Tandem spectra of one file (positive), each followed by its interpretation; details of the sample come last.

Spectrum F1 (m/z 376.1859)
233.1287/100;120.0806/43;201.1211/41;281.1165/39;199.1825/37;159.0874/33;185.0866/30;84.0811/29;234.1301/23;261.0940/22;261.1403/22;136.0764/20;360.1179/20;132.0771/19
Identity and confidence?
Fragments with one fitting formula: 120.0806 C8H10N+, 84.0811 C5H10N+. Elutes at 2.8 min.

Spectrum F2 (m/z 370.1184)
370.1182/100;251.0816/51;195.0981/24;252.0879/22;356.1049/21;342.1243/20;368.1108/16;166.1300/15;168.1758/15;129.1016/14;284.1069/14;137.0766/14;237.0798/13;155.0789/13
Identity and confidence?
Precursor loses CO to 342.1243. Fragments with one fitting formula: 168.1758 C11H22N+. Elutes at 3.6 min.

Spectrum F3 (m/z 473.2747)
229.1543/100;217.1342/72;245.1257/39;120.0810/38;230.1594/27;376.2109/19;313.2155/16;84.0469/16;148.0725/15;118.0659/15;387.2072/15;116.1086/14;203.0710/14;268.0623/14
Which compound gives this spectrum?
Fragments with one fitting formula: 120.0810 C8H10N+, 118.0659 C8H8N+. Elutes at 3.8 min.

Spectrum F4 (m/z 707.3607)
413.2385/100;707.3619/96 (C33H51N6O11+ (precursor));166.0864/96 (C9H12NO2+);171.1122/79 (C8H15N2O2+);86.0963/74 (C5H12N+);300.1550/73 (C13H22N3O5+);277.1177/67;429.1979/64 (C18H29N4O8+);542.2794/54;406.1562/53 (C14H24N5O9+);424.1731/49;143.1174/45 (C7H15N2O+);284.1945/44 (C9H26N5O5+);514.2868/40 (C23H40N5O8+)
Which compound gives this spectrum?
Best ion formula, uncertain: C33H51N6O11+. Elutes at 3.9 min.
Possible structures for C33H50N6O11 [M+H]+ (probability): CCC(C)C(NC(=O)C(CCCCNC(C)=O)NC(=O)C(CCC(=O)O)NC(=O)CCC(N)C(=O)O)C(=O)NC(Cc1ccccc1)C(=O)O (in silico) 5%; CCC(C)C(N)C(=O)NC(CCC(=O)O)C(=O)NC(Cc1ccccc1)C(=O)NC(CC(=O)O)C(=O)NC(C)C(=O)NC(CC(C)C)C(=O)O 5%; CC(C)C(NC(=O)C(CC(=O)O)NC(=O)C(NC(=O)C(NC(=O)C(CCC(=O)O)NC(=O)C(N)Cc1ccccc1)C(C)C)C(C)C)C(=O)O 4%; other 86%

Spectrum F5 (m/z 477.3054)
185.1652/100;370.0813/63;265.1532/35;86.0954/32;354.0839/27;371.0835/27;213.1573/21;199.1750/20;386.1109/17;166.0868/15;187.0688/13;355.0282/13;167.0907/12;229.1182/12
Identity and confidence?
Fragments with one fitting formula: 86.0954 C5H12N+. Elutes at 4.0 min.

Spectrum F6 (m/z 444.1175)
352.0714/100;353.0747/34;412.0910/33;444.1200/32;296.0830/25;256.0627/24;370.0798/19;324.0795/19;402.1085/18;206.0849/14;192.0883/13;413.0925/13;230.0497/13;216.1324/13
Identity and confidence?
Precursor loses CH4O to 412.0910, C2H2O to 402.1085. Elutes at 4.7 min.

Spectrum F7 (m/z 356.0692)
207.0547/100 (C13H7N2O+);225.0660/43 (C13H9N2O2+);253.0438/38 (C14H9N2OS+);255.0433/34;179.0592/29 (C12H7N2+);237.0342/27 (C10H9N2O3S+);273.0534/22;208.0568/18;202.1094/16;299.0331/15;291.0670/14;244.0403/13;254.0447/12;197.0741/11
Best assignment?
Best ion formula, uncertain: C17H14N3O4S+. Elutes at 4.8 min.
Possible structures for C17H13N3O4S [M+H]+ (probability): O=C(O)CNC(=O)CSC(=O)c1cccc2nc3ccccc3nc12 (in silico) 20%; other 80%

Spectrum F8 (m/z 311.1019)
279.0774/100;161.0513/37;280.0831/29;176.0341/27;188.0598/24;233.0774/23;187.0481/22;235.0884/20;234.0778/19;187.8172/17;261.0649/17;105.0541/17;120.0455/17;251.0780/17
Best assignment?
Precursor loses CH4O to 279.0774. Fragments with one fitting formula: 105.0541 C4H9O3+. Elutes at 5.1 min.

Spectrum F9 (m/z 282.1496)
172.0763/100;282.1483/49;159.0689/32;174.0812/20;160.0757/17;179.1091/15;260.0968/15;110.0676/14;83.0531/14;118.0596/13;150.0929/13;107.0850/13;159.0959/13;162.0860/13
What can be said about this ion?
Ion C18H20NO2+, likely [M+H]+ of C18H19NO2; structure open. Much of the strong signal is not assigned to this ion. Elutes at 5.1 min.

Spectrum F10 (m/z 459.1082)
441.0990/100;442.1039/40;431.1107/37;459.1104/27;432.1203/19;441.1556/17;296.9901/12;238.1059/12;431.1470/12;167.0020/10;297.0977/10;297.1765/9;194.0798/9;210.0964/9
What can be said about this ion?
Precursor loses H2O to 441.0990, CO to 431.1107. Elutes at 5.4 min.

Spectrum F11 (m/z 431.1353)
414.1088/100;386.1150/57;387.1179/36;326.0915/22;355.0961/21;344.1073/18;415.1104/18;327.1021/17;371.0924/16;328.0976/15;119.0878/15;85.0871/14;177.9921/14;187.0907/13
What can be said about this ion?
Precursor loses NH3 to 414.1088, CH3NO to 386.1150. Elutes at 5.6 min.

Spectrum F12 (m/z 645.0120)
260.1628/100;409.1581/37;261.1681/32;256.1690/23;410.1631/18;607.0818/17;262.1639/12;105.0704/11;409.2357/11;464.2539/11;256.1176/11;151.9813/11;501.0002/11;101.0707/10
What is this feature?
Fragments with one fitting formula: 105.0704 C8H9+, 101.0707 C4H9N2O+. Elutes at 5.6 min.

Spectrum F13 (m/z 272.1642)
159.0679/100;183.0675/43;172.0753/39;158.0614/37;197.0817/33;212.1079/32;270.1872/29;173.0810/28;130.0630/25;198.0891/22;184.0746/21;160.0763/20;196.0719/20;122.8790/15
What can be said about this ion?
[M+H]+ of C17H21NO2; a weak lead is HMHQ-N-oxide:db, CCCCC=CCc1c(C)c(O)c2ccccc2[n+]1[O-] or something close to it. Elutes at 5.6 min.

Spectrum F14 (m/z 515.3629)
258.1855/100 (C17H24NO+);260.1639/46 (C16H22NO2+);259.1881/20;256.1687/11 (C17H22NO+);167.0868/3
Annotation?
Composition C34H47N2O2+; not identified further. This scan alone may not settle the call. Elutes at 5.9 min.

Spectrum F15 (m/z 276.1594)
175.0618/100;188.0700/56 (C11H10NO2+ loss of C5H12O);202.0854/50 (C12H12NO2+ loss of C4H10O);147.0674/43;146.0617/33;176.0675/22;189.0724/19;148.0711/18;172.0784/17;276.1583/15 (C16H22NO3+ (precursor));128.0630/13;130.0636/13;201.0444/13;200.0717/12
Best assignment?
Ion C16H22NO3+, likely [M+H]+ of C16H21NO3; structure open. Elutes at 6.1 min.
Possible structures for C16H21NO3 [M+H]+ (probability): 3-hydroxy-2-(7-hydroxyheptyl)-1H-quinolin-4-one, OCCCCCCCc1nc2ccccc2c(O)c1O (in silico) 8%; 3-hydroxy-2-(1-hydroxyheptyl)-1H-quinolin-4-one, CCCCCCC(O)c1[nH]c2ccccc2c(=O)c1O 3%; other 89%

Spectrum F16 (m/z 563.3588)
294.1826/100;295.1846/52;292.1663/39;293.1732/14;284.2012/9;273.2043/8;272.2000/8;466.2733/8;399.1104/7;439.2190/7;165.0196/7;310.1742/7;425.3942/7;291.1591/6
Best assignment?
No annotation. Elutes at 6.2 min.

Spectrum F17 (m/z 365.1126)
161.0471/100;214.0493/51 (C12H8NO3+);162.0569/43;334.0916/33;335.1015/26 (C19H15N2O4+ loss of CH2O);174.0557/23 (C10H8NO2+);120.0470/22;133.0515/17;188.0678/15;217.0948/14;148.0391/13 (C8H6NO2+);145.0460/12;146.0603/12 (C9H8NO+);151.8954/12
Identity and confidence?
Best ion formula, uncertain: C20H17N2O5+. Elutes at 6.3 min.
Possible structures for C20H16N2O5 [M+H]+ (probability): COc1ccccc1N1C(=O)CC(Nc2ccc3oc(=O)ccc3c2)C1=O 9%; COc1ccc(N2C(=O)CC(Nc3ccc4oc(=O)ccc4c3)C2=O)cc1 6%; COC(=O)c1ccccc1NC(=O)c1c(O)c2cccc3c2n(c1=O)CC3 4%; other 81%

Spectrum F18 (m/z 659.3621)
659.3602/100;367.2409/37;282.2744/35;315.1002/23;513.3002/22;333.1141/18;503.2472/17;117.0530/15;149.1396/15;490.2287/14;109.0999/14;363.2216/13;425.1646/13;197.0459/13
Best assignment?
Best ion formula, uncertain: C31H56NaO13+. This scan alone may not settle the call. Elutes at 6.6 min.

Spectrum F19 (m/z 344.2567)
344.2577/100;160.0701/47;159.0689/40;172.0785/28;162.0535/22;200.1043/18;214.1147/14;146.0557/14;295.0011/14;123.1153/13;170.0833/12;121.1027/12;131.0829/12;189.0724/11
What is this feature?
Composition C22H34NO2+; not identified further. This scan alone may not settle the call. Much of the strong signal is not assigned to this ion. Elutes at 7.8 min.

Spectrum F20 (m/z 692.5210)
551.4998/100 (C35H67O4+);552.5076/72;549.4863/51 (C35H65O4+);553.5062/38;351.2494/34;497.2743/34;365.2667/31 (C22H37O4+);313.2816/28;548.4739/23;216.0623/19 (C5H15NO6P+);381.3819/19;351.7067/18;379.1603/18;550.5007/17 (C31H69NO4P+)
Which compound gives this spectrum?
Best ion formula, uncertain: C37H75NO8P+. Class: Glycerophospholipids. Elutes at 8.2 min.

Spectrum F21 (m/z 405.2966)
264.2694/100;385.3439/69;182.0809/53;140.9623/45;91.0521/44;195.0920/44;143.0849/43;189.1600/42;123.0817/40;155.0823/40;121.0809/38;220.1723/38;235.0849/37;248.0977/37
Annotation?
Fragments with one fitting formula: 123.0817 C8H11O+. Elutes at 8.7 min.

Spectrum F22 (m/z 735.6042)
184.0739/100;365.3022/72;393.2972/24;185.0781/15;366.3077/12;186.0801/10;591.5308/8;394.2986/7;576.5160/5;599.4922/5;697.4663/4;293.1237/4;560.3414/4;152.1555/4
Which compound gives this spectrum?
Best ion formula, uncertain: C40H84N2O7P+. Elutes at 9.0 min.

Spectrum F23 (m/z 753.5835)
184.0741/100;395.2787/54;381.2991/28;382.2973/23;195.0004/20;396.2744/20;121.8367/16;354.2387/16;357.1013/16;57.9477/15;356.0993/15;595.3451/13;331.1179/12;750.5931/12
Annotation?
Best ion formula, uncertain: C41H83N2NaO6P+. Another ion of the same compound would help confirm this. Elutes at 9.2 min.

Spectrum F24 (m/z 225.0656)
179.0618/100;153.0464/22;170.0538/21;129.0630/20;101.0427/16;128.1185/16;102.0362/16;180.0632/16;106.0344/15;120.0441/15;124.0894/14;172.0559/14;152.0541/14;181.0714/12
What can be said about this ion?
Tentatively phenazine-1-carboxylic acid, O=C(O)c1cccc2nc3ccccc3nc12 (C13H8N2O2, [M+H]+). Much of the strong signal is not assigned to this ion. Elutes at 9.5 min.

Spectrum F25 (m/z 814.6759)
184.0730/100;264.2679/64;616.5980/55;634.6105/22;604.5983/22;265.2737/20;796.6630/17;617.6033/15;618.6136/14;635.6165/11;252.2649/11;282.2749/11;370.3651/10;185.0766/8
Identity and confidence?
Precursor loses H2O to 796.6630, C6H12O6 to 634.6105. Elutes at 10.0 min.

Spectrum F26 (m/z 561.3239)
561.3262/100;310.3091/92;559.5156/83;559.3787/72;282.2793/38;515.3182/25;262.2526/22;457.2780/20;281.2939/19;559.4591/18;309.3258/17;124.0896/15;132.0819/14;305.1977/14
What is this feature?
Precursor loses CH2O2 to 515.3182. Fragments with one fitting formula: 132.0819 C9H10N+. Elutes at 10.8 min.

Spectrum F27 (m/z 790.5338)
184.0739/100 (C5H15NO4P+);790.5351/31 (C45H77NO8P+ (precursor));120.9679/29 (C2H2O4P+);277.1832/26;86.1034/25;788.6018/24;788.6575/24;747.4919/23 (C43H72O8P+ loss of C2H5N);157.1187/19;365.2892/19;163.9819/19;119.0855/18 (C9H11+);200.0345/18 (C11H6NO3+);215.1602/17
What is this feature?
Best ion formula, uncertain: C45H77NO8P+. This scan alone may not settle the call. Elutes at 11.2 min.

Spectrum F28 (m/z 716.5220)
577.5172/100 (C37H69O4+);575.5027/93 (C37H67O4+);576.5076/37;578.5207/24;184.0736/19 (C5H15NO4P+);120.9666/17;263.2366/16 (C18H31O+);95.0890/15;164.0069/12;319.2613/11 (C21H35O2+);265.2568/10;306.3104/10;192.1880/9;550.6127/9
Annotation?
Best ion formula, uncertain: C39H75NO8P+. Class: Glycerophospholipids. Elutes at 11.3 min.

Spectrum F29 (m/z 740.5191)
164.0092/100 (C2H8NNaO4P+);577.5172/43;601.5176/38 (C37H70NaO4+);738.4965/32;597.4827/31;740.5112/29;695.4611/29 (C37H69NaO8P+ loss of C2H7N);603.5543/22;600.5035/18 (C38H66NO4+);598.4943/18;599.5025/17 (C37H68NaO4+);575.4971/16;697.4767/14 (C37H71NaO8P+ loss of C2H5N);576.5249/14
Identity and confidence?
Best ion formula, uncertain: C39H76NNaO8P+. This scan alone may not settle the call. Elutes at 11.4 min.

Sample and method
Organism listed for the study: Homo sapiens
Acquired on: maXis
Preparation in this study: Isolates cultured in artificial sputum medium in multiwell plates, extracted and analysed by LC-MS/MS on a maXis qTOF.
Medium: artificial sputum medium
Material: culture
Data set: CF Strains ASM Media
MassIVE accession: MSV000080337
